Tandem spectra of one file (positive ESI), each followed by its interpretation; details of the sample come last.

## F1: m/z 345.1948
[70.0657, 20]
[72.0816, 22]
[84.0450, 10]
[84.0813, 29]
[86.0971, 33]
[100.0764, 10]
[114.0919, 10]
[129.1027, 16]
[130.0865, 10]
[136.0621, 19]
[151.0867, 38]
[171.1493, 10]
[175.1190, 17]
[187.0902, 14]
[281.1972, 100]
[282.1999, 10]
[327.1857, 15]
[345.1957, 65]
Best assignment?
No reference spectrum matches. Formula candidates: C15H29N4O3S+ (86% of fragment height). The first would be C15H28N4O3S as [M+H]+. Assuming C15H29N4O3S+: fragments: 327.1857 C15H27N4O2S+, 281.1972 C14H25N4O2+, 187.0902 C8H15N2OS+, 175.1190 C6H15N4O2+, 171.1493 C9H19N2O+, 151.0867 C8H11N2O+, 130.0865 C6H12NO2+, 129.1027 C6H13N2O+, 114.0919 C6H12NO+, 100.0764 C5H10NO+, 86.0971 C5H12N+, 84.0813 C5H10N+, 84.0450 C4H6NO+, 72.0816 C4H10N+, 70.0657 C4H8N+. Neutral losses: H2O to 327.1857. Retention time: 28 s.

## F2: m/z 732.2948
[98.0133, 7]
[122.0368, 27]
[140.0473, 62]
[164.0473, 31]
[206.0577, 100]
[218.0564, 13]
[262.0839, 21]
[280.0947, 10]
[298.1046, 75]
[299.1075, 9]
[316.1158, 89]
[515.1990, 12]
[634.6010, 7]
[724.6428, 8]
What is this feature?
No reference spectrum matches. Formula candidates: C33H47N3NaO14+ (92% of fragment height). Retention time: 153 s.

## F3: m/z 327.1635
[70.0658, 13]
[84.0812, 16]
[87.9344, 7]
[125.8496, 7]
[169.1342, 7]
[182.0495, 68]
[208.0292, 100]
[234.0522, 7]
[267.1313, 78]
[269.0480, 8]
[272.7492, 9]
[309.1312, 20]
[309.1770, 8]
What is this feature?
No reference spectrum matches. No formula scored well. Small ions: 169.1342 C9H17N2O+, 84.0812 C5H10N+, 70.0658 C4H8N+. Retention time: 149 s.

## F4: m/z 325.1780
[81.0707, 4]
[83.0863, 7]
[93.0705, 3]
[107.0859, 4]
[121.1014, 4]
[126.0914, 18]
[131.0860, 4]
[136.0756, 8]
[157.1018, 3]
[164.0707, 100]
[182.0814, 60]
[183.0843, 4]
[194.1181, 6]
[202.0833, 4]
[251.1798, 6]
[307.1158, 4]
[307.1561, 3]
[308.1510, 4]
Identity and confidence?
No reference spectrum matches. Formula candidates: C13H29N2O5S+ (66% of fragment height). Small ions: 136.0756 C8H10NO+, 126.0914 C7H12NO+, 83.0863 C6H11+. Retention time: 186 s.

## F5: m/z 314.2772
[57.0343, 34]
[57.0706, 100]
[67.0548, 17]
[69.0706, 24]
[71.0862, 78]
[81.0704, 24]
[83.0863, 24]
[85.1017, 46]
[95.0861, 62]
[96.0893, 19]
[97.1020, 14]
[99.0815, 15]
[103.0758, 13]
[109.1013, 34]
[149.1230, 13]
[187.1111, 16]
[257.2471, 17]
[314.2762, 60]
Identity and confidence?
Probably MG 16:0, C19H38O4, as [M+H-H2O]+. What was isolated is the M+1 isotope of that ion. Retention time: 462 s.

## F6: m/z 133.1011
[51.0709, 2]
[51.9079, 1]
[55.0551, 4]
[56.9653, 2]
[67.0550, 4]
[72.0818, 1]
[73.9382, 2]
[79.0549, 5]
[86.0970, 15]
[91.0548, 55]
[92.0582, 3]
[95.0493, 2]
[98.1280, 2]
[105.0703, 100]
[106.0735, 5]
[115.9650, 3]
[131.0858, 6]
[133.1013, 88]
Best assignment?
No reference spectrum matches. No formula scored well. Neutral losses: C2H4 to 105.0703, C3H6 to 91.0548. Small ions: 131.0858 C10H11+, 105.0703 C8H9+, 91.0548 C7H7+, 79.0549 C6H7+. Retention time: 176 s.

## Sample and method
Sample origin: Rattus norvegicus
Mass spectrometer: Q Exactive
Study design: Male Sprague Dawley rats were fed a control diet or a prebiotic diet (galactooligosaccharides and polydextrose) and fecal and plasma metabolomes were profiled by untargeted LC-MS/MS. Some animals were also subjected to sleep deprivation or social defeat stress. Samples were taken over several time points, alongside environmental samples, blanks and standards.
Sample: material: feces; latitude and longitude as deposited: 42.06 N, 87.67 W; treatment: control diet; method: C18 reverse phase, positive mode, Q Exactive; time: time point 2; extract: methanol-water methanol-water (1:1); strain: Sprague Dawley
Dataset: ONR Primary - Stool and Plasma
